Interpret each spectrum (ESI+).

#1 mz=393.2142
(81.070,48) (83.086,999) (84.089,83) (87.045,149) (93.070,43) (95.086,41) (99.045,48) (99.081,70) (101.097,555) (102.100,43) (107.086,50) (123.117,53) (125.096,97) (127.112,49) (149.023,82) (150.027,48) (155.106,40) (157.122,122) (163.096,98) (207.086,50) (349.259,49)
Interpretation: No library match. No confident formula. Fragments with one fitting formula: 123.117 C9H15+, 101.097 C6H13O+, 99.081 C6H11O+, 87.045 C4H7O2+, 83.086 C6H11+. RT 4.1 min.

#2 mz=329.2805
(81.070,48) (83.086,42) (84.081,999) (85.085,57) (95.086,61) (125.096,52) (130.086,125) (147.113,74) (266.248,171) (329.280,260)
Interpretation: [M+H]+ of C18H36N2O3; a weak lead is Lauroyl Lysine, CCCCCCCCCCCC(=O)NCCCCC(N)C(=O)O or something close to it. (p = 0.61). RT 4.3 min.
Candidates for C18H36N2O3 [M+H]+, with the chance of each: Lauroyl Lysine, CCCCCCCCCCCC(=O)NCCCCC(N)C(=O)O (0.61); Lys-C12:0, CCCCCCCCCCCC(=O)NC(CCCCN)C(=O)O (0.10); none of these (0.29)
Assigned peaks: m/z 81.070 C6H9+; m/z 83.086 C6H11+; m/z 84.081 C5H10N+; m/z 95.086 C7H11+; m/z 130.086 C6H12NO2+; m/z 147.113 C6H15N2O2+; m/z 266.248 C17H32NO+; m/z 329.280 C18H37N2O3+ precursor

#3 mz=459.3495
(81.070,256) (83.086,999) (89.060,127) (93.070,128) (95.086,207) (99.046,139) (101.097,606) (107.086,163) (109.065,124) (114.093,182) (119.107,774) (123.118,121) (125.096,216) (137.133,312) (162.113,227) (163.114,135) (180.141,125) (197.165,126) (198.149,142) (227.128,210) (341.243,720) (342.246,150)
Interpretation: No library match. No confident formula. Fragments with one fitting formula: 137.133 C10H17+, 119.107 C6H15O2+, 109.065 C7H9O+, 107.086 C8H11+, 101.097 C6H13O+, 95.086 C7H11+, 93.070 C7H9+, 89.060 C4H9O2+, 83.086 C6H11+, 81.070 C6H9+. RT 4.3 min.

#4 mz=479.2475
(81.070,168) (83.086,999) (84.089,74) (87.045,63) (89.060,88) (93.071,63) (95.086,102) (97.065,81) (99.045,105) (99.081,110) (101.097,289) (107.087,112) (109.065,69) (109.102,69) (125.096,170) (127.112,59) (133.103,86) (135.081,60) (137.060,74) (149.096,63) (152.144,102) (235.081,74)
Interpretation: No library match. No confident formula. Fragments with one fitting formula: 152.144 C10H18N+, 149.096 C10H13O+, 127.112 C8H15O+, 109.102 C8H13+, 109.065 C7H9O+, 101.097 C6H13O+, 99.081 C6H11O+, 99.045 C5H7O2+, 97.065 C6H9O+, 95.086 C7H11+, 89.060 C4H9O2+, 87.045 C4H7O2+, 83.086 C6H11+, 81.070 C6H9+. RT 4.3 min.

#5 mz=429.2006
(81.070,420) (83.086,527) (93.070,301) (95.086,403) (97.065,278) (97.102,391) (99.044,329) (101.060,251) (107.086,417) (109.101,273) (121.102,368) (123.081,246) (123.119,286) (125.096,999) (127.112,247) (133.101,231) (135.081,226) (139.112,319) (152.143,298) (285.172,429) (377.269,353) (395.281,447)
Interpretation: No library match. No confident formula. Fragments with one fitting formula: 152.143 C10H18N+, 121.102 C9H13+, 109.101 C8H13+, 107.086 C8H11+, 101.060 C5H9O2+, 99.044 C5H7O2+, 97.102 C7H13+, 97.065 C6H9O+, 95.086 C7H11+, 93.070 C7H9+, 83.086 C6H11+, 81.070 C6H9+. RT 4.3 min.

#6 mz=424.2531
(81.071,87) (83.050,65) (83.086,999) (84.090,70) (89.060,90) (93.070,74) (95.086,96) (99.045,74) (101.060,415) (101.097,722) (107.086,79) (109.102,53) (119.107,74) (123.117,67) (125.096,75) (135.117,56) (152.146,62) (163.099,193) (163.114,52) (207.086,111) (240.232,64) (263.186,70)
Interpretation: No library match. Formula candidates: C19H38NO9+ (89% of fragment height). If right, neutral C19H34O9, [M+NH4]+. Assuming C19H38NO9+: peaks explained: 263.186 C13H27O5+, 240.232 C15H30NO+, 207.086 C8H15O6+, 135.117 C10H15+, 123.117 C9H15+, 119.107 C6H15O2+, 109.102 C8H13+, 107.086 C8H11+, 101.097 C6H13O+, 101.060 C5H9O2+, 99.045 C5H7O2+, 95.086 C7H11+, 93.070 C7H9+, 89.060 C4H9O2+, 83.086 C6H11+, 83.050 C5H7O+. RT 4.3 min.

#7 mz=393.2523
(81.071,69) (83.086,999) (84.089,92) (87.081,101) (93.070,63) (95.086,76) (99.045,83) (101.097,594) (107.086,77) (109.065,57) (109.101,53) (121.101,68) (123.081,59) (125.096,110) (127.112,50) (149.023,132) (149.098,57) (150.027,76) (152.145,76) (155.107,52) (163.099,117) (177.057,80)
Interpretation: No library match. Formula candidates: C25H33N2O2+ (79% of fragment height). Fragments with one fitting formula: 121.101 C9H13+, 109.101 C8H13+, 109.065 C7H9O+, 107.086 C8H11+, 101.097 C6H13O+, 99.045 C5H7O2+, 95.086 C7H11+, 93.070 C7H9+, 87.081 C5H11O+, 83.086 C6H11+, 81.071 C6H9+. RT 4.3 min.

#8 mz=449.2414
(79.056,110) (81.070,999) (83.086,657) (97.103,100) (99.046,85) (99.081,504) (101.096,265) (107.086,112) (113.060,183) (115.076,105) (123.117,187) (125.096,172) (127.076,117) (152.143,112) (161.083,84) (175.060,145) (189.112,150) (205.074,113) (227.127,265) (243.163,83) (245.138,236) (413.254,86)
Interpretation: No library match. No confident formula. Fragments with one fitting formula: 152.143 C10H18N+, 127.076 C7H11O2+, 123.117 C9H15+, 115.076 C6H11O2+, 113.060 C6H9O2+, 107.086 C8H11+, 101.096 C6H13O+, 99.081 C6H11O+, 83.086 C6H11+, 81.070 C6H9+. RT 4.4 min.

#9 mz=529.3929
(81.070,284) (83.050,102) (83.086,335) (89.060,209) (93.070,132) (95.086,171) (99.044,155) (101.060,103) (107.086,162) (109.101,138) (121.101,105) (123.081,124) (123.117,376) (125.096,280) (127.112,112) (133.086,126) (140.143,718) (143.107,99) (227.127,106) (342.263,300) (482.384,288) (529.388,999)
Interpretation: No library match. Formula candidates: C27H53N4O6+ (100% of fragment height). Fragments with one fitting formula: 143.107 C8H15O2+, 140.143 C9H18N+, 127.112 C8H15O+, 123.117 C9H15+, 121.101 C9H13+, 109.101 C8H13+, 107.086 C8H11+, 101.060 C5H9O2+, 99.044 C5H7O2+, 95.086 C7H11+, 93.070 C7H9+, 89.060 C4H9O2+, 83.086 C6H11+, 83.050 C5H7O+, 81.070 C6H9+. RT 4.4 min.

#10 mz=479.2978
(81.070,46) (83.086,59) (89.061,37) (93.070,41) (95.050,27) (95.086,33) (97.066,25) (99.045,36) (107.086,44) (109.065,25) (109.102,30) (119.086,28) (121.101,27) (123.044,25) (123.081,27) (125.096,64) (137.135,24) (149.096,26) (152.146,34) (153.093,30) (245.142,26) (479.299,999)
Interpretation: Tentative composition C25H44NaO7+. The call may need more than this one scan. RT 4.4 min.

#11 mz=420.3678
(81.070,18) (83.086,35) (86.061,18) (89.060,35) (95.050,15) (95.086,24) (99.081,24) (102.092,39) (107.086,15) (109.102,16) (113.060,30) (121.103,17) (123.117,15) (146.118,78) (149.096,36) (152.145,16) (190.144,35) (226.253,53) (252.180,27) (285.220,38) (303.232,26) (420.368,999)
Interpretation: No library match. Formula candidates: C23H50NO5+ (82% of fragment height). Assuming C23H50NO5+: fragments: 252.180 C11H26NO5+, 226.253 C15H32N+, 190.144 C9H20NO3+, 149.096 C10H13O+, 123.117 C9H15+, 113.060 C6H9O2+, 109.102 C8H13+, 107.086 C8H11+, 99.081 C6H11O+, 95.086 C7H11+, 95.050 C6H7O+, 83.086 C6H11+, 81.070 C6H9+. RT 4.4 min.

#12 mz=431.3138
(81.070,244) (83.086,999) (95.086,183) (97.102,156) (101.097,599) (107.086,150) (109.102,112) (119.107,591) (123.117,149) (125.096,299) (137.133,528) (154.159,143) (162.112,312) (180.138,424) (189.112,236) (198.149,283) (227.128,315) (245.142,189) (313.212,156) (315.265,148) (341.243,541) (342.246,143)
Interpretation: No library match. No confident formula. Fragments with one fitting formula: 154.159 C10H20N+, 137.133 C10H17+, 123.117 C9H15+, 119.107 C6H15O2+, 109.102 C8H13+, 107.086 C8H11+, 101.097 C6H13O+, 97.102 C7H13+, 95.086 C7H11+, 83.086 C6H11+, 81.070 C6H9+. RT 4.5 min.

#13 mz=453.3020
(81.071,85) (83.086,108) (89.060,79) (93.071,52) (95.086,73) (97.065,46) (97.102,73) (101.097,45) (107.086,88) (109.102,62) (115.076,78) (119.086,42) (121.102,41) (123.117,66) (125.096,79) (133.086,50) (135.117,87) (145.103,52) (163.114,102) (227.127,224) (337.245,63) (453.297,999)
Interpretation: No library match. No confident formula. Fragments with one fitting formula: 135.117 C10H15+, 123.117 C9H15+, 121.102 C9H13+, 119.086 C9H11+, 115.076 C6H11O2+, 109.102 C8H13+, 107.086 C8H11+, 101.097 C6H13O+, 97.102 C7H13+, 97.065 C6H9O+, 95.086 C7H11+, 89.060 C4H9O2+, 83.086 C6H11+, 81.071 C6H9+. RT 4.5 min.

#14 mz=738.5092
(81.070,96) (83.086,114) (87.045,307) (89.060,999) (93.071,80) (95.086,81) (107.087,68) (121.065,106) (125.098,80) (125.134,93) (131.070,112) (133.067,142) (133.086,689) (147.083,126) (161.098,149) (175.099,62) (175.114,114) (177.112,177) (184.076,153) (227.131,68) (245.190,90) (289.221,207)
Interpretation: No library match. No confident formula. Fragments with one fitting formula: 121.065 C8H9O+, 95.086 C7H11+, 89.060 C4H9O2+, 87.045 C4H7O2+, 83.086 C6H11+, 81.070 C6H9+. RT 4.5 min.

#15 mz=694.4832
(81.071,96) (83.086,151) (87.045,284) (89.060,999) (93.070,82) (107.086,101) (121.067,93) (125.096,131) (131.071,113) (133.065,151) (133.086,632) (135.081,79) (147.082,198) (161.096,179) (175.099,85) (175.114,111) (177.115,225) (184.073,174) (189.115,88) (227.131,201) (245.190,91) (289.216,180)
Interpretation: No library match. No confident formula. Fragments with one fitting formula: 131.071 C6H11O3+, 107.086 C8H11+, 93.070 C7H9+, 89.060 C4H9O2+, 87.045 C4H7O2+, 83.086 C6H11+, 81.071 C6H9+. RT 4.5 min.

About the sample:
Source given for the study: environmental samples
Acquired on: Q Exactive
Study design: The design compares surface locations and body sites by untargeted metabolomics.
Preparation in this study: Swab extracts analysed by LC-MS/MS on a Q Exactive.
Material: car surface swab
Area: back
Data set: MS Human habitat Group 3
Accession: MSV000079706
